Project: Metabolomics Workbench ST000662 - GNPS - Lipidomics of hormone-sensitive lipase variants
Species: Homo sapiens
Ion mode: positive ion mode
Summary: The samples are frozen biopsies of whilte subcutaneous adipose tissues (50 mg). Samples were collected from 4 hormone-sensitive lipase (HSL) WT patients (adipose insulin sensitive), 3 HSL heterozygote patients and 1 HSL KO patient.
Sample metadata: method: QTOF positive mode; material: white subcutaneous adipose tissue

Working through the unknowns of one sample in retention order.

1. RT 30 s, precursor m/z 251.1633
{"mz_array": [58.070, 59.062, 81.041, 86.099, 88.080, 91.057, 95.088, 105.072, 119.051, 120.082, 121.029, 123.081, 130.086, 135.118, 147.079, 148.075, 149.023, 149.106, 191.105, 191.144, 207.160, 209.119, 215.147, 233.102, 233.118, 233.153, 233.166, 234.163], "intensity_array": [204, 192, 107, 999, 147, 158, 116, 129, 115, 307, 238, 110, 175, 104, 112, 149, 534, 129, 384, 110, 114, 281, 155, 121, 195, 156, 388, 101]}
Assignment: Neutral losses: H2O to 233.153. By mass alone: 135.118 C10H15+, 123.081 C8H11O+.

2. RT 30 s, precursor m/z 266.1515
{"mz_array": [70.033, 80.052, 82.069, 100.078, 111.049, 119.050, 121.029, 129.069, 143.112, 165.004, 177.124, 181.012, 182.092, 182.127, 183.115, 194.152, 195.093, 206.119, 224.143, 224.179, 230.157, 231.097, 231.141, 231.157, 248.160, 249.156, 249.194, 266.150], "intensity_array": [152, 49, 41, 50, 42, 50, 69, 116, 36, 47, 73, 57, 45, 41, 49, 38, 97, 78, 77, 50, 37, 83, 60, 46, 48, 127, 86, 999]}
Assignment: Neutral losses: C2H2O to 224.143.

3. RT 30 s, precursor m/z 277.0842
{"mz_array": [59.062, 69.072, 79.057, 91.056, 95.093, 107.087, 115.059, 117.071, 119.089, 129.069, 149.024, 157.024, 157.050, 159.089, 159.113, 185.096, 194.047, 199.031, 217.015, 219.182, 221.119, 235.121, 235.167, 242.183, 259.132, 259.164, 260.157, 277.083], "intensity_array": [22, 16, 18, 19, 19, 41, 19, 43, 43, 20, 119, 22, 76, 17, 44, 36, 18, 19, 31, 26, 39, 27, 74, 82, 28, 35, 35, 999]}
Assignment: Unassigned.

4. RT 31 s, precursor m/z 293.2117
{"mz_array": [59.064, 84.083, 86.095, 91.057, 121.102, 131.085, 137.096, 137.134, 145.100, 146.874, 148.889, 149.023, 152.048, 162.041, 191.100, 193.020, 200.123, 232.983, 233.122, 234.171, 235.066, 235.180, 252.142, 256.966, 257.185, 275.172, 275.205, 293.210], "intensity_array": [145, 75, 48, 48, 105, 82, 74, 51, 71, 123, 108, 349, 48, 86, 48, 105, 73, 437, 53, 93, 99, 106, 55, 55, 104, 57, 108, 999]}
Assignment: By mass alone: 137.096 C9H13O+, 121.102 C9H13+.

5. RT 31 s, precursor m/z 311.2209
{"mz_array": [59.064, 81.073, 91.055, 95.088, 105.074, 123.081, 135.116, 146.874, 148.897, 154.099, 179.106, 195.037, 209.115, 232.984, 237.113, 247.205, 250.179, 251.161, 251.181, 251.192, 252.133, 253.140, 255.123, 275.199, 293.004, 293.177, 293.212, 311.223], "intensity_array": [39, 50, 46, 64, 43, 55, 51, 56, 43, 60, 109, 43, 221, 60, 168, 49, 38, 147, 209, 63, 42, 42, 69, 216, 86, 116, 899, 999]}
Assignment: Composition C18H31O4+; not identified further.

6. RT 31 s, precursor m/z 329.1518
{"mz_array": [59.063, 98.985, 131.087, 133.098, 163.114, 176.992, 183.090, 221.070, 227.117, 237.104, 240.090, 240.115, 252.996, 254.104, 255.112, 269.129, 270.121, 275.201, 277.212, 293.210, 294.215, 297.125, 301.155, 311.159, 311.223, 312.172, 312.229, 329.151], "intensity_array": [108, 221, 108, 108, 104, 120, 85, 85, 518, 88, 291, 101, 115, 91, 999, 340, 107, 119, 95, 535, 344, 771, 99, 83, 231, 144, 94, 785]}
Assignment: Neutral losses: CH4O to 297.125. By mass alone: 131.087 C10H11+.

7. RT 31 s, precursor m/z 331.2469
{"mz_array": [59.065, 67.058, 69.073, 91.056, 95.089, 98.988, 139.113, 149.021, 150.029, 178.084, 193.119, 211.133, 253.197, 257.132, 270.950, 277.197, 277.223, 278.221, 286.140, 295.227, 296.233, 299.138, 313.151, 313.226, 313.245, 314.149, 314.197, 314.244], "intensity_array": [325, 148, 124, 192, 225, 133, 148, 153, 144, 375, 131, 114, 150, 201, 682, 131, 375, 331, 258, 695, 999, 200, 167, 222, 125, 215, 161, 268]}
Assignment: Neutral losses: 2 H2O to 295.227. By mass alone: 139.113 C9H15O+.

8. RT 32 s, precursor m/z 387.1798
{"mz_array": [59.064, 79.056, 93.071, 105.070, 119.050, 119.087, 121.065, 150.128, 173.131, 193.058, 193.170, 195.036, 267.125, 297.126, 327.007, 327.177, 329.152, 387.180], "intensity_array": [160, 45, 38, 706, 76, 30, 112, 43, 47, 39, 38, 67, 147, 47, 42, 54, 47, 999], "annotation": ["", "", "C7H9+", "C8H9+", "C8H7O+", "", "C8H9O+", "", "", "", "", "", "", "", "", "", "", "C22H27O6+ precursor"]}
Assignment: C22H27O6+; most likely C22H26O6 as [M+H]+. No structure assigned.
Candidates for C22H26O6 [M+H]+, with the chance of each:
- Cc1ccc(C2OC3COC(c4ccc(C)cc4)OC3C(C(O)CO)O2)cc1: 0.44
- Cc1ccc(C2OC3COC(c4ccccc4C)OC3C(C(O)CO)O2)cc1: 0.07
- Cc1cccc(C2OC3COC(c4cccc(C)c4)OC3C(C(O)CO)O2)c1: 0.07
- not listed: 0.42

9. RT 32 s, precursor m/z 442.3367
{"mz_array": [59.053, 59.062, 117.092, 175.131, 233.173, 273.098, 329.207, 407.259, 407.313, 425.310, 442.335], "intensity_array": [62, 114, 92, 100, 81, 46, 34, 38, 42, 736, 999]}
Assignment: Neutral losses: NH3 to 425.310. By mass alone: 117.092 C6H13O2+.

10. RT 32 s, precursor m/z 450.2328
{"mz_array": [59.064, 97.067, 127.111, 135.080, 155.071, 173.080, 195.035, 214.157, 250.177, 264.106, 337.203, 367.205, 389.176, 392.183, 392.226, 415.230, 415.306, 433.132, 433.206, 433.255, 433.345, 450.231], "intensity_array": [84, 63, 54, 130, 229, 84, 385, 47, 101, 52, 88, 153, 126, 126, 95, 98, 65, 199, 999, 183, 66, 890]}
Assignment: Neutral losses: NH3 to 433.206. By mass alone: 155.071 C8H11O3+.

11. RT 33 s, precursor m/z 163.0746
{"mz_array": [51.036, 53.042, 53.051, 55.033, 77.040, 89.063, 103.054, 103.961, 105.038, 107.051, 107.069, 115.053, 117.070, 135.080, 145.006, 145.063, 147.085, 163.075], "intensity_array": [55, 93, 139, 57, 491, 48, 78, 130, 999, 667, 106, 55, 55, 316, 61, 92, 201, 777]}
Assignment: Composition C10H11O2+; not identified further. Possibly formed in the source. Much of the strong signal is not assigned to this ion.

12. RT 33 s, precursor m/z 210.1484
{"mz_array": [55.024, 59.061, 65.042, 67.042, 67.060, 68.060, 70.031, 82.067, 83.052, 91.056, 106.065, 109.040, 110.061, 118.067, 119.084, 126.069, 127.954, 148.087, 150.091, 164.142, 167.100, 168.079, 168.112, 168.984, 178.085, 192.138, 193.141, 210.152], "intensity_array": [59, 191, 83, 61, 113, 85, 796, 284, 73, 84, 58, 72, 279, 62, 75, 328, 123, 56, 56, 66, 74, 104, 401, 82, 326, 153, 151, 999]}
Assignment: Neutral losses: H2O to 192.138. By mass alone: 110.061 C6H8NO+, 106.065 C7H8N+, 59.061 C2H7N2+.

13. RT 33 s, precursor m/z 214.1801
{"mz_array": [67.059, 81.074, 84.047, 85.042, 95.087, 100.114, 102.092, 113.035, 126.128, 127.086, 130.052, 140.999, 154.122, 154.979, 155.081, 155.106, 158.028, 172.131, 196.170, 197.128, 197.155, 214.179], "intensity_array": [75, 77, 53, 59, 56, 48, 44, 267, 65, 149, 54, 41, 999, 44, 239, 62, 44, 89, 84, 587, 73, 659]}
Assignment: By mass alone: 126.128 C8H16N+.

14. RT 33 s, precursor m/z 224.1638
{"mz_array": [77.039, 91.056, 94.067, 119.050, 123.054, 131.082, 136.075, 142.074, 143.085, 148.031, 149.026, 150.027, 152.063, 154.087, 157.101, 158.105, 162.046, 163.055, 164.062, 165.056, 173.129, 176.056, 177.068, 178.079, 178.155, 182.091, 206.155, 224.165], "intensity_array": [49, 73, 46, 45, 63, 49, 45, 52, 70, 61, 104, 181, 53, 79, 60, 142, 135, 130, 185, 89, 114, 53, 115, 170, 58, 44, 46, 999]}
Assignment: Best ion formula, uncertain: C13H22NO2+.

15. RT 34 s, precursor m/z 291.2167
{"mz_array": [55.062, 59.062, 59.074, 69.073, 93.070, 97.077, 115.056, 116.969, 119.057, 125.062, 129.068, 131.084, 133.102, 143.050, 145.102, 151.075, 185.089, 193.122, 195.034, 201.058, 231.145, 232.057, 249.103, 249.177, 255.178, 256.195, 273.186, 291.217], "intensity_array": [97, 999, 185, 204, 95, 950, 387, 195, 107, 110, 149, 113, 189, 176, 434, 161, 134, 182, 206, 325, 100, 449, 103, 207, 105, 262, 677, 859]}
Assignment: By mass alone: 145.102 C11H13+, 133.102 C10H13+, 97.077 C5H9N2+.

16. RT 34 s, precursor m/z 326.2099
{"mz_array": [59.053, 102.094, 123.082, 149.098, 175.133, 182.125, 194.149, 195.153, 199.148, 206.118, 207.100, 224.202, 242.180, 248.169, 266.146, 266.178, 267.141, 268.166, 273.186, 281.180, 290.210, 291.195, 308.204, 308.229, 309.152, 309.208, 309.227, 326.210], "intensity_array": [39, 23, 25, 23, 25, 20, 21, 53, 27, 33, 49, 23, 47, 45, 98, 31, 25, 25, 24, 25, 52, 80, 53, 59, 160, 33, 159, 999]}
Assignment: No confident match or formula.

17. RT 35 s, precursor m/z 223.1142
{"mz_array": [65.041, 115.054, 117.072, 121.030, 128.061, 141.070, 142.079, 143.086, 147.027, 148.034, 149.024, 151.058, 157.101, 161.043, 162.049, 163.058, 172.126, 175.058, 176.065, 177.055, 177.073, 181.097, 205.106, 223.115], "intensity_array": [40, 66, 40, 55, 54, 70, 153, 45, 117, 108, 999, 106, 316, 368, 313, 499, 284, 247, 160, 177, 467, 75, 141, 840], "annotation": ["", "C9H7+", "", "", "", "C11H9+", "", "C11H11+", "", "C9H8S+•", "", "C9H11S+", "C12H13+", "C10H9S+", "C10H10S+•", "C10H11S+", "C13H16+•", "C11H11S+", "C11H12S+•", "", "C11H13S+", "", "C13H17S+", "C13H19OS+ precursor"]}
Assignment: Best ion formula, uncertain: C13H19OS+. The call may need more than this one scan.

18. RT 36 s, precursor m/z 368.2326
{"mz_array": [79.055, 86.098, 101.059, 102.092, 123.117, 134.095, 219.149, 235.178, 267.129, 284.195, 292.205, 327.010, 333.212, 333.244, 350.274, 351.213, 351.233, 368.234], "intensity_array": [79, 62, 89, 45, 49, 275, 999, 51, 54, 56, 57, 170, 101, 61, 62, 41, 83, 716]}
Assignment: By mass alone: 79.055 C6H7+. Formula candidates: C22H30N3O2+ (43% of fragment height).

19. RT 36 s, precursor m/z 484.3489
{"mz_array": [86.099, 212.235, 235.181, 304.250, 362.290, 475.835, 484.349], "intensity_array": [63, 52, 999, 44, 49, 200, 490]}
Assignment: No annotation.
